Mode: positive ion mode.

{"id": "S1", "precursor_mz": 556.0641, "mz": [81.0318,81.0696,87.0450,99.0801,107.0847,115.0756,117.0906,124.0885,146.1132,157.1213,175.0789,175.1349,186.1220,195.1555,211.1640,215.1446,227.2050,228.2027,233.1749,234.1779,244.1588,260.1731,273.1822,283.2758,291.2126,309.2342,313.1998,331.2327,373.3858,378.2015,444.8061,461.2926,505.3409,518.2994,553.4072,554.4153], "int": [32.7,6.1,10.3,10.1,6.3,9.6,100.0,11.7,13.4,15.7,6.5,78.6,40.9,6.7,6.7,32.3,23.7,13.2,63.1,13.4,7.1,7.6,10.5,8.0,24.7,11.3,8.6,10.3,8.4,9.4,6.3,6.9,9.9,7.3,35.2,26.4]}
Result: Fragments with one fitting formula: 115.0756 C6H11O2+, 107.0847 C8H11+, 81.0696 C6H9+. RT = 528 s

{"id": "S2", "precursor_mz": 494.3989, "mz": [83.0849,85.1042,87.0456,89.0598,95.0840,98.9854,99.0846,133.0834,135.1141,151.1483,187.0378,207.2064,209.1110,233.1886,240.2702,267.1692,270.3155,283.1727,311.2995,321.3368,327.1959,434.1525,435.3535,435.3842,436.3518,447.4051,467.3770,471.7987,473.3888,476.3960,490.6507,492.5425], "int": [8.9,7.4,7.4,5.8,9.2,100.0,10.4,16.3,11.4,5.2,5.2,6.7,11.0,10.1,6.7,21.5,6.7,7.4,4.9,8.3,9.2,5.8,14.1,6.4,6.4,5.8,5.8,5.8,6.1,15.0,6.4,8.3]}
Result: Best ion formula, uncertain: C26H57NO5P+. A better scan would help confirm this. RT = 528 s

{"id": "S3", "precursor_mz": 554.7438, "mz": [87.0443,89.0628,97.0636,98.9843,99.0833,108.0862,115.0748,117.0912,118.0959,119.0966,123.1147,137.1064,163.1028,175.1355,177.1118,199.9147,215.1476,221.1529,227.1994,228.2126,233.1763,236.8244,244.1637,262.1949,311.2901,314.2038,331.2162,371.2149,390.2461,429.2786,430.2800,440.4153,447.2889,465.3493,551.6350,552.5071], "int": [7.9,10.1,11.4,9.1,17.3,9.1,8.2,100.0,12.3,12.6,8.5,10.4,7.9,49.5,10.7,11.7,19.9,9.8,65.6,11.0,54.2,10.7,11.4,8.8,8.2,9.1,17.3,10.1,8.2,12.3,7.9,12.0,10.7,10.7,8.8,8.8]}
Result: Fragments with one fitting formula: 137.1064 C8H13N2+, 117.0912 C6H13O2+, 87.0443 C4H7O2+. RT = 529 s

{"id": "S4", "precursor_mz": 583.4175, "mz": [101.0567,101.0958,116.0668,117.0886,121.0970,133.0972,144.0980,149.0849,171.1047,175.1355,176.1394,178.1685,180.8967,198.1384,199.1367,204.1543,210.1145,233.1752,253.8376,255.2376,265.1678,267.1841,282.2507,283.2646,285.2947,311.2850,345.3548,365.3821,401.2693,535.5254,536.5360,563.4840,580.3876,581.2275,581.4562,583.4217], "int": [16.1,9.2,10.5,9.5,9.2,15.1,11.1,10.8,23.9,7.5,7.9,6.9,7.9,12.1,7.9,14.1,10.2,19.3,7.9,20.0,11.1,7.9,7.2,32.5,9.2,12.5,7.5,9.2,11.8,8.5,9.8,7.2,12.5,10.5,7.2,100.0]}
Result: Fragments with one fitting formula: 121.0970 C4H13N2O2+. RT = 532 s

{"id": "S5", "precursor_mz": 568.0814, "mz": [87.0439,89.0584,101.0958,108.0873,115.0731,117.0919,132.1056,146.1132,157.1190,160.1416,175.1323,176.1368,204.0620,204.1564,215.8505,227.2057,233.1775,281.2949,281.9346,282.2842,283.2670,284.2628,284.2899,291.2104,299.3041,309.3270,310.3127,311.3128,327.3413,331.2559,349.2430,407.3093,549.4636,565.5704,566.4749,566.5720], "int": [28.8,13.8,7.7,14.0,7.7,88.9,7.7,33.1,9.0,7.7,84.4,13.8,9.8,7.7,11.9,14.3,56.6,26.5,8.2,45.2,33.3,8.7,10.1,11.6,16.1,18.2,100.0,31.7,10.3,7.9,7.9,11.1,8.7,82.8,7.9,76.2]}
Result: Fragments with one fitting formula: 87.0439 C4H7O2+. RT = 533 s

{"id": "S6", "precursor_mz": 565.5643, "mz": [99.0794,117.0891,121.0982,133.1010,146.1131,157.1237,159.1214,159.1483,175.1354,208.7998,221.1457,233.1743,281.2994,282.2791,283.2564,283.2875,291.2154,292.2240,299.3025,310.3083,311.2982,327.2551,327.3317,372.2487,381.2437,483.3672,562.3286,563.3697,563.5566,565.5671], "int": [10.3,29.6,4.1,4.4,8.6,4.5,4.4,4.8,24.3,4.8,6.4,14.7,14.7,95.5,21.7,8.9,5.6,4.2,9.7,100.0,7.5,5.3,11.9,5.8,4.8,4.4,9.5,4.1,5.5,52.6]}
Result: Best ion formula, uncertain: C36H73N2O2+. RT = 534 s.
Ranked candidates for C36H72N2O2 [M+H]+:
  N-[2-(hexadecanoylamino)ethyl]octadecanamide, CCCCCCCCCCCCCCCCCC(=O)NCCNC(=O)CCCCCCCCCCCCCCC (20%)
  N-[4-(hexadecanoylamino)butyl]hexadecanamide, CCCCCCCCCCCCCCCC(=O)NCCCCNC(=O)CCCCCCCCCCCCCCC (5%)
  none of these (75%)
Fragment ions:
  99.0794 = C6H11O+
  159.1483 = C8H19N2O+
  175.1354 = C12H17N+•
  282.2791 = C18H36NO+
  310.3083 = C20H40NO+
  565.5671 = C36H73N2O2+ precursor

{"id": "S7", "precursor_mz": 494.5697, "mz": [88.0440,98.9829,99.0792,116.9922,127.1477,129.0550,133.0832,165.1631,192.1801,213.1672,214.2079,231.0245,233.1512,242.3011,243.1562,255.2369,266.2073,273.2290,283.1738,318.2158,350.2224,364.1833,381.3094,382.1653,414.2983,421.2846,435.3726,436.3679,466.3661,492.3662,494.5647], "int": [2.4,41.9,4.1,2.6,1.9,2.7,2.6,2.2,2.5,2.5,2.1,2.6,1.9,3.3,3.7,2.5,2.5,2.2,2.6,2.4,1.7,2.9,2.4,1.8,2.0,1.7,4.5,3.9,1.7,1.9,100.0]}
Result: Fragments with one fitting formula: 165.1631 C12H21+, 129.0550 C6H9O3+. RT = 534 s

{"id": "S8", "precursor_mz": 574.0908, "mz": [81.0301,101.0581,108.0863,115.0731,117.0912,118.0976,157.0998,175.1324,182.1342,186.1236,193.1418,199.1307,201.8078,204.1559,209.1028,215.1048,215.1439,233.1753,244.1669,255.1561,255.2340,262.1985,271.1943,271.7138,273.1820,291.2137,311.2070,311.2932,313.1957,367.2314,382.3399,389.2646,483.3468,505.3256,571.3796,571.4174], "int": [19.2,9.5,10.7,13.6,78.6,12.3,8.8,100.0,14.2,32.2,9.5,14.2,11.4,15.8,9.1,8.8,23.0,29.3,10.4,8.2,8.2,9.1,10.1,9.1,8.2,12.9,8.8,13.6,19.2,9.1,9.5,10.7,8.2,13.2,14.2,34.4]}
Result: Fragments with one fitting formula: 118.0976 C4H12N3O+, 117.0912 C6H13O2+. RT = 536 s

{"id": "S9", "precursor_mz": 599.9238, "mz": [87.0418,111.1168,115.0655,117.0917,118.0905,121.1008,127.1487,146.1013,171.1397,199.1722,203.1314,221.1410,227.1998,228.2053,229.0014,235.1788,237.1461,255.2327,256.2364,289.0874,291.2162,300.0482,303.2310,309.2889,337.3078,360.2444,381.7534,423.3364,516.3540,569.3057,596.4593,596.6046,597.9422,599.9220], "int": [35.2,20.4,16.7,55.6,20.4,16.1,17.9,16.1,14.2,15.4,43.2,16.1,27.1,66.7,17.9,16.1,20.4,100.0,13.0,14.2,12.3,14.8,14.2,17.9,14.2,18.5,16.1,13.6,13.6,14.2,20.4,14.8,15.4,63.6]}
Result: Fragments with one fitting formula: 127.1487 C9H19+, 121.1008 C9H13+, 117.0917 C6H13O2+, 111.1168 C8H15+. RT = 540 s

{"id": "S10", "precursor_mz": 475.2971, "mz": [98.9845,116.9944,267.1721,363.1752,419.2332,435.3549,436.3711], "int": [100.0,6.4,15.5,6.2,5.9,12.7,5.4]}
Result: Best ion formula, uncertain: C28H44O4P+. A better scan would help confirm this. RT = 541 s.
Fragment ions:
  98.9845 = H4O4P+
  267.1721 = C12H28O4P+
  419.2332 = C24H36O4P+ (C4H8 lost)

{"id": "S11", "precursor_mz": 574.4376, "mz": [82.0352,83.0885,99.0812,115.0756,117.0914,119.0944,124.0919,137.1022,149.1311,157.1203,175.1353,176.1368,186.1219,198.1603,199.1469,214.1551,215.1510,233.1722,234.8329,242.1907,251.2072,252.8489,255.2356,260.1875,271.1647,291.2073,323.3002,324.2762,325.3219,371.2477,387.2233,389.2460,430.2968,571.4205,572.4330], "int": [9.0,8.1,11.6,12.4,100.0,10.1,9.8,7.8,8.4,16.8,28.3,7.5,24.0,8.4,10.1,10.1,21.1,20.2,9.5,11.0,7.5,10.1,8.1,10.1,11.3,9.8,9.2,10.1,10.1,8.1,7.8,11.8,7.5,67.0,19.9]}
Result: Fragments with one fitting formula: 117.0914 C6H13O2+, 115.0756 C6H11O2+, 99.0812 C6H11O+. RT = 541 s

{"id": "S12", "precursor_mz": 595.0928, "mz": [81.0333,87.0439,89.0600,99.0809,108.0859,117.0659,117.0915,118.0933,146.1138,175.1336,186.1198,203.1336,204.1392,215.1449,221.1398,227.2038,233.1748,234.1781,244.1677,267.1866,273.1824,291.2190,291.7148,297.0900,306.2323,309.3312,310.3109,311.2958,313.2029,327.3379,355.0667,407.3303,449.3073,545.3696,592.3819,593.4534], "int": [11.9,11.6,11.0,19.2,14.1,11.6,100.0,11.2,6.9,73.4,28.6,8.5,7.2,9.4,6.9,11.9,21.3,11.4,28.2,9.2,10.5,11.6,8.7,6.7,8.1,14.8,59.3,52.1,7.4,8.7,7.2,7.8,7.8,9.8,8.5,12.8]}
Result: Fragments with one fitting formula: 117.0915 C6H13O2+, 99.0809 C6H11O+, 89.0600 C4H9O2+, 87.0439 C4H7O2+. RT = 544 s

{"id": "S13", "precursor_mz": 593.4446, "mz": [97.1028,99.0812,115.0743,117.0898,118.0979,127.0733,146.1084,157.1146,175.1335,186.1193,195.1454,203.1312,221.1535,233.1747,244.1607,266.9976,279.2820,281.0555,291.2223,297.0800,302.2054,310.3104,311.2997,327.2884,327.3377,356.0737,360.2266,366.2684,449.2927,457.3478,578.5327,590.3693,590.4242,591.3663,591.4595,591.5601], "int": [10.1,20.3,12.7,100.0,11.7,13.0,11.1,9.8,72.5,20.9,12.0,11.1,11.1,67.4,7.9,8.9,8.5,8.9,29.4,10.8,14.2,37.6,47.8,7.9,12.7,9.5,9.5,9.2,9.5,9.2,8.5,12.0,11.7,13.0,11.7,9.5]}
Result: Fragments with one fitting formula: 118.0979 C4H12N3O+, 99.0812 C6H11O+. RT = 546 s

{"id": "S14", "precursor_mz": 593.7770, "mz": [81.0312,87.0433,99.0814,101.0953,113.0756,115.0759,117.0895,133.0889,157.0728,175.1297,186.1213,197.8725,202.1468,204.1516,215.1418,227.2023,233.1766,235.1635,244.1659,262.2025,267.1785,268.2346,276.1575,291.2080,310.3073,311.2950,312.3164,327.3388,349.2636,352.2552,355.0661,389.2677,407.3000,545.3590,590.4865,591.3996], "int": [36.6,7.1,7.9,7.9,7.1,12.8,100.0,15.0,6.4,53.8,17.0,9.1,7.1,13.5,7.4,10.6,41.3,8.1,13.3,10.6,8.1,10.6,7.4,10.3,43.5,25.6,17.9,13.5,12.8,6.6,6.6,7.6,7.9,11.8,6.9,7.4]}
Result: Fragments with one fitting formula: 115.0759 C6H11O2+, 87.0433 C4H7O2+. RT = 547 s

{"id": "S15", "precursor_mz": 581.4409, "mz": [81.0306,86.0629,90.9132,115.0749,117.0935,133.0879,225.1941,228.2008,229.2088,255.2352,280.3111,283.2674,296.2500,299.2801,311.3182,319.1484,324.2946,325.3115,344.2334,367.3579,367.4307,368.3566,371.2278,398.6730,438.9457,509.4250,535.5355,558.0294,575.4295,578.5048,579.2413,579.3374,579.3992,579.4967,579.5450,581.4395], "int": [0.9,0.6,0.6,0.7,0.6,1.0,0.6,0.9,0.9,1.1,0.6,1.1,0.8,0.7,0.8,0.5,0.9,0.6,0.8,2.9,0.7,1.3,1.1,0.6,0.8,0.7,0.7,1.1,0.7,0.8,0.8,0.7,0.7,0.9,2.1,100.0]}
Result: Best ion formula, uncertain: C32H62NaO7+. This ion alone may not settle the call. RT = 550 s

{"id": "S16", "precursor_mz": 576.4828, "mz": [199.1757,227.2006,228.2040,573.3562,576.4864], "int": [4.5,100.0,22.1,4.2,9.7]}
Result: Best ion formula, uncertain: C32H66NO7+. This ion alone may not settle the call. RT = 551 s.
Fragment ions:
  227.2006 = C14H27O2+
  576.4864 = C32H66NO7+ precursor

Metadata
Organism or sample type: Homo sapiens
Mass spectrometer: maXis impact HD
Material: stool (fecal swab)
Extract: 90% ethanol-water
Method: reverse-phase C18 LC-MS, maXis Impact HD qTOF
Project: American Gut Phase 1 - Metabolomics
